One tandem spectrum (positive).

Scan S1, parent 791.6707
{523.398|22 "C38H51O+", 327.284|6, 320.184|12, 259.243|22 "C19H31+", 253.842|4, 237.931|7, 225.089|84 "C15H13O2+", 198.058|29, 161.058|23 "C10H9O2+", 151.143|12, 149.130|37, 137.136|30, 111.117|96 "C8H15+", 107.087|37 "C8H11+", 96.089|37, 95.081|36, 83.083|39, 81.068|100 "C6H9+", 69.069|90 "C5H9+", 67.050|17, 56.062|11}
-> Ion formula probably C56H87O2+. Estimated probability 0.64. RT = 31.9 min.
Ranked candidates for C56H86O2 [M+H]+: Hexahydromenaquinone MK-9(II,III,VIII-H6, CC(C)=CCCC(C)CCCC(C)=CCCC(C)=CCCC(C)=CCCC(C)=CCCC(C)CCCC(C)CCCC(C)=CCC1=C(C)C(=O)c2ccccc2C1=O, p=0.25 | other, p=0.75

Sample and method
Sample origin: Streptomyces sp.
MS platform: 6530A Q-TOF LC/MS
Sample metadata: strain: CC228A; latitude and longitude as deposited: 26.59 N, 102.03 W
Project: Mexican Actinobacterial Isolates
Keywords: Streptomyces, Nocardia, Natural products
